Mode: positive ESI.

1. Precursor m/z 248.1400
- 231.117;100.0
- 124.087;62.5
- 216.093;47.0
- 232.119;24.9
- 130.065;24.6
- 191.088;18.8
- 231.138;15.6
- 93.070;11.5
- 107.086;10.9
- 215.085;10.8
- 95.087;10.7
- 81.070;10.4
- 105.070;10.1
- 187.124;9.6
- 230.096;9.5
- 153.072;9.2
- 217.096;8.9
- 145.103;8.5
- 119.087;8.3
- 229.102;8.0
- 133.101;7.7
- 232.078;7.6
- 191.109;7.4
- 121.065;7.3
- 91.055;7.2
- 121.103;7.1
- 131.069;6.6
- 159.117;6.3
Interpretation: By mass alone: 130.065 C9H8N+, 107.086 C8H11+, 105.070 C8H9+, 93.070 C7H9+, 91.055 C7H7+, 81.070 C6H9+. Often a marker: 130.065 (indole methylene); isomers are possible. No confident formula. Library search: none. It comes off at 2.6 min.

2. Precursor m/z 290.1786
- 135.117;100.0
- 273.152;52.9 C14H25O3S+ (NH3 lost)
- 177.127;30.8 C12H17O+
- 95.086;27.4 C7H11+
- 290.177;25.2 precursor
- 133.101;18.1
- 93.070;16.7 C7H9+
- 149.132;16.5 C11H17+
- 195.138;15.7 C12H19O2+ (C2H9NOS lost)
- 81.070;14.7 C6H9+
- 159.117;14.3
- 136.120;12.7
- 274.155;10.7
- 107.086;9.8 C8H11+
- 255.140;8.2
- 79.055;7.7 C6H7+
- 109.101;7.3 C8H13+
- 227.110;5.8 C12H19O2S+ (C2H9NO lost)
- 135.081;5.5 C9H11O+
- 139.075;5.4 C8H11O2+
- 167.089;4.9
- 121.065;4.8 C8H9O+
- 119.085;4.3 C9H11+
- 178.131;4.3
- 85.065;4.2 C5H9O+
- 125.060;4.2 C7H9O2+
- 131.086;4.2 C10H11+
- 121.101;4.0
Interpretation: C14H28NO3S+; most likely C14H24O3S as [M+NH4]+. No structure assigned. (p = 0.76). It comes off at 2.6 min.

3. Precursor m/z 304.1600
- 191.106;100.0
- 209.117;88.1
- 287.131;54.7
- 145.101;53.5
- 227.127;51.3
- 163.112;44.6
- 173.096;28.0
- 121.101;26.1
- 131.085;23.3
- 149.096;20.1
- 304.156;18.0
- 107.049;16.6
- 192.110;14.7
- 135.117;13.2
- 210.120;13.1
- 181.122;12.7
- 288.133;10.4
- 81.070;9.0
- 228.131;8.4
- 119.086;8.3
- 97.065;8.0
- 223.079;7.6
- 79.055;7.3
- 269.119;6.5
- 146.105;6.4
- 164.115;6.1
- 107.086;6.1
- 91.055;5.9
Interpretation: By mass alone: 107.086 C8H11+, 91.055 C7H7+, 81.070 C6H9+, 79.055 C6H7+. No confident formula. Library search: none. It comes off at 2.7 min.

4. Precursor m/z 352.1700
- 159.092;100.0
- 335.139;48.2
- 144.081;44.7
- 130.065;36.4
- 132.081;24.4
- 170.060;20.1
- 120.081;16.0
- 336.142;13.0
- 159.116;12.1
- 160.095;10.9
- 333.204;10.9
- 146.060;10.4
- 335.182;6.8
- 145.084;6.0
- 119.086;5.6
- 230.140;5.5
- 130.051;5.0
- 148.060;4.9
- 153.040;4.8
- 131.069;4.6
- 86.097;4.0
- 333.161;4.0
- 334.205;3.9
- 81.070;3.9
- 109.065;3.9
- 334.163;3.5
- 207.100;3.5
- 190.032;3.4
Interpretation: By mass alone: 159.092 C10H11N2+, 144.081 C10H10N+, 132.081 C9H10N+, 130.065 C9H8N+, 120.081 C8H10N+, 119.086 C9H11+. Often a marker: 159.092 (tryptophan immonium), 130.065 (indole methylene), 120.081 (phenylalanine immonium); isomers are possible. No confident formula. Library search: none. It comes off at 2.7 min.

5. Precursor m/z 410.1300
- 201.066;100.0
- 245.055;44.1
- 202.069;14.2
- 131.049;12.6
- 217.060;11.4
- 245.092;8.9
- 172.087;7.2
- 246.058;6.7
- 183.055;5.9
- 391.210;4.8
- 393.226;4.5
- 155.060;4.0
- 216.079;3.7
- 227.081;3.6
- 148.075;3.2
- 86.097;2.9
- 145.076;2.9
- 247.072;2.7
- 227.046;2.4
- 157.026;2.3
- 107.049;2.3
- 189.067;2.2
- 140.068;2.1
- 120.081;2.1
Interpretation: Formula candidates: C19H19F3N3O4+ (93% of fragment height). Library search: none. It comes off at 2.7 min.

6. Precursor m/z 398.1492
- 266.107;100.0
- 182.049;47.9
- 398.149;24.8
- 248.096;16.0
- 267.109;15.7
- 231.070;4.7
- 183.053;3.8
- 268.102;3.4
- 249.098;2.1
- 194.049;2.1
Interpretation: [M+H]+ of C16H23N5O5S; best candidate, uncertain: 2-Methylthioribosyl-trans-zeatin, CSc1nc(NCC=C(C)CO)c2ncn(C3OC(CO)C(O)C3O)c2n1. (p = 0.70). It comes off at 2.7 min.
Chance of each structure for C16H23N5O5S [M+H]+: 0.70 2-Methylthioribosyl-trans-zeatin, CSc1nc(NCC=C(C)CO)c2ncn(C3OC(CO)C(O)C3O)c2n1 | 0.30 none of these

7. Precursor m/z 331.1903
- 283.169;100.0 C19H23O2+ (CH4O2 lost)
- 284.172;23.6
- 130.050;17.1
- 84.045;15.6
- 160.076;12.6
- 149.060;11.9 C9H9O2+
- 237.165;11.8 C18H21+ (C2H6O4 lost)
- 102.055;11.1
- 94.033;9.3
- 148.060;8.8
- 178.032;8.3
- 81.070;8.2 C6H9+
- 77.007;7.3
- 269.158;7.0
- 95.086;7.0 C7H11+
- 315.163;6.9
- 121.103;6.7
- 203.128;6.5 C10H19O4+
- 93.070;6.5 C7H9+
- 109.101;6.3 C8H13+
- 313.194;5.3
- 107.087;5.3
- 85.066;5.1
- 283.140;5.1
- 139.114;5.0
- 119.086;4.9 C9H11+
- 145.101;4.8
- 83.086;4.7 C6H11+
Interpretation: C20H27O4+; most likely C20H26O4 as [M+H]+. No structure assigned. (p = 0.73). It comes off at 2.7 min.

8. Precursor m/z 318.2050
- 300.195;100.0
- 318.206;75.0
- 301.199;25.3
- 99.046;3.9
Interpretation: Neutral losses: H2O to 300.195. Formula candidates: C19H28NO3+ (57% of fragment height). The first would be C19H27NO3 as [M+H]+. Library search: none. It comes off at 2.7 min.

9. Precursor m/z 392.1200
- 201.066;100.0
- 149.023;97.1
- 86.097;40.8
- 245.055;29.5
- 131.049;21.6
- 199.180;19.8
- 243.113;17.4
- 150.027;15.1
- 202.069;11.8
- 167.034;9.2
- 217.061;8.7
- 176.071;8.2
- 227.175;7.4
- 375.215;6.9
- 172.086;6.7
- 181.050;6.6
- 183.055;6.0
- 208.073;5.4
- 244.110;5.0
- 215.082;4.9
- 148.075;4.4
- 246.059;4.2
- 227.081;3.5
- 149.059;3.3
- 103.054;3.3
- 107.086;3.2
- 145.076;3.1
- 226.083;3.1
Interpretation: By mass alone: 86.097 C5H12N+. Often a marker: 86.097 (leucine or isoleucine immonium); isomers are possible. No confident formula. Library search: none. It comes off at 2.7 min.

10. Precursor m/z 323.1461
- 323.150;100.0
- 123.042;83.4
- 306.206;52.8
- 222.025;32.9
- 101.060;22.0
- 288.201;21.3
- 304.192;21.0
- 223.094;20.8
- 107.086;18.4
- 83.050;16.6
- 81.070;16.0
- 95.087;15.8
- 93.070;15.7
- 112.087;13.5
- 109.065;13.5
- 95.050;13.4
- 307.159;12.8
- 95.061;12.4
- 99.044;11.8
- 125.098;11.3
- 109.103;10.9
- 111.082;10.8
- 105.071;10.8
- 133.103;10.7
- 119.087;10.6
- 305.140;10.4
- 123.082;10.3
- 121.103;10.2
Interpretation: By mass alone: 107.086 C8H11+, 95.061 C5H7N2+, 93.070 C7H9+, 81.070 C6H9+. No confident formula. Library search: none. It comes off at 2.7 min.

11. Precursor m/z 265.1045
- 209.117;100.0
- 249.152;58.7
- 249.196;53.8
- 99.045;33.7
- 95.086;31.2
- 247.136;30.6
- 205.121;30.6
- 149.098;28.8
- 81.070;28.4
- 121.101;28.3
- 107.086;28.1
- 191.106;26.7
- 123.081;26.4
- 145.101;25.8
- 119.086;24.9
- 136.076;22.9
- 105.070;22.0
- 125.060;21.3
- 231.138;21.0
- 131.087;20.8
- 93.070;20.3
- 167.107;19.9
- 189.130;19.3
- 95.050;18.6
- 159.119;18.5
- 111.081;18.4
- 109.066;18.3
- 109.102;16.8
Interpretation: By mass alone: 119.086 C9H11+, 109.102 C8H13+, 107.086 C8H11+, 105.070 C8H9+, 95.086 C7H11+, 95.050 C6H7O+, 93.070 C7H9+, 81.070 C6H9+. No confident formula. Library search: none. It comes off at 2.7 min.

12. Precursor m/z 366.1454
- 244.071;100.0 C12H10N3O3+
- 201.066;87.8 C11H9N2O2+
- 172.087;53.5 C10H10N3+
- 131.049;30.6 C9H7O+
- 183.055;20.6 C11H7N2O+
- 245.075;16.2
- 198.066;16.2 C11H8N3O+
- 202.069;12.9
- 348.134;11.6 C20H18N3O3+ (H2O lost)
- 145.076;9.2 C9H9N2+
- 226.061;6.3 C12H8N3O2+
- 173.090;6.0
- 106.065;5.4 C7H8N+
- 218.092;3.6
- 148.076;3.5
- 132.052;3.3
- 262.134;3.0
- 103.055;3.0
- 155.060;3.0
- 349.134;2.7
- 366.146;2.6 precursor
- 200.082;2.5
- 199.070;2.4
- 184.059;2.3
- 118.065;2.2
- 144.068;2.0
Interpretation: Tentative composition C20H20N3O4+. (p = 0.53). It comes off at 2.7 min.

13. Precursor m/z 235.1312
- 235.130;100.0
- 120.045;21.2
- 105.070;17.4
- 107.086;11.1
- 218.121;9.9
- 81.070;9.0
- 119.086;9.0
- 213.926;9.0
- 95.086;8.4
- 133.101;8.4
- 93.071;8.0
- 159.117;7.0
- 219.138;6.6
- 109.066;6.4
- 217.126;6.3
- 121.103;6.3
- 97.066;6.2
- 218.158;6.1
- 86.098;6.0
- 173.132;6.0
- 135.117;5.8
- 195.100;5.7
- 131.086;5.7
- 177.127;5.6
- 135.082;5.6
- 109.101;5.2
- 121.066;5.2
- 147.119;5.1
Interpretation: By mass alone: 173.132 C13H17+, 131.086 C10H11+, 119.086 C9H11+, 109.101 C8H13+, 107.086 C8H11+, 105.070 C8H9+, 95.086 C7H11+, 81.070 C6H9+. No confident formula. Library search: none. It comes off at 2.7 min.

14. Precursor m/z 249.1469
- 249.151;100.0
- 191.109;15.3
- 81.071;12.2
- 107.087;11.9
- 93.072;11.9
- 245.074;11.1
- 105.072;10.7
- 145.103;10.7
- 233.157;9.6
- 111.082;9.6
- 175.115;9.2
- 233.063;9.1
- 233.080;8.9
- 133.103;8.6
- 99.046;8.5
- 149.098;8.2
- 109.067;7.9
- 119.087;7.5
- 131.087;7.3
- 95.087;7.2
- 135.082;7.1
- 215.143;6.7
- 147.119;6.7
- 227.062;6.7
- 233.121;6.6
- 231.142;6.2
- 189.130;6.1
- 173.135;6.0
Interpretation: Tentative composition C15H21O3+. A better scan would help confirm this. It comes off at 2.7 min.

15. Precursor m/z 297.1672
- 225.113;100.0 C12H17O4+ (C4H8O lost)
- 278.181;28.8
- 112.087;23.2
- 133.065;17.8 C9H9O+
- 144.044;17.7
- 181.049;14.8 C9H9O4+
- 81.070;14.8 C6H9+
- 107.086;14.0 C8H11+
- 95.086;12.8 C7H11+
- 135.080;12.7 C9H11O+
- 93.070;11.3 C7H9+
- 226.117;11.3
- 280.102;11.0
- 121.103;10.9
- 145.101;10.6
- 281.104;10.6
- 105.070;10.4 C8H9+
- 119.087;10.3
- 109.102;9.9 C8H13+
- 133.101;9.7
- 131.086;9.4 C10H11+
- 125.096;9.0 C8H13O+
- 217.125;8.7
- 111.081;8.4 C7H11O+
- 279.162;8.0
- 97.065;7.4 C6H9O+
- 245.071;7.3
- 79.055;7.1 C6H7+
Interpretation: Tentative composition C16H25O5+. The call may need more than this one scan. (p = 0.64). It comes off at 2.7 min.
Chance of each structure for C16H24O5 [M+H]+: 0.10 CC(CO)OCC(C)OCC(C)OC(=O)c1ccccc1 | 0.03 2-[2-(2-hydroxypropoxy)propoxy]propyl benzoate, CC(O)COC(C)COC(C)COC(=O)c1ccccc1 | 0.87 none of these

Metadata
Study organism: Homo sapiens
Mass spectrometer: Q Exactive
Preparation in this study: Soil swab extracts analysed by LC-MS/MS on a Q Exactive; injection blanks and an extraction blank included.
Sample: health: post rupture; time: 10 days since placement; setting: pine forest; treatment: corpse decomposition; material: soil beneath corpse left hip
Title: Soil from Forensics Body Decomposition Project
Keywords: Corpse, Swab, Decomposition
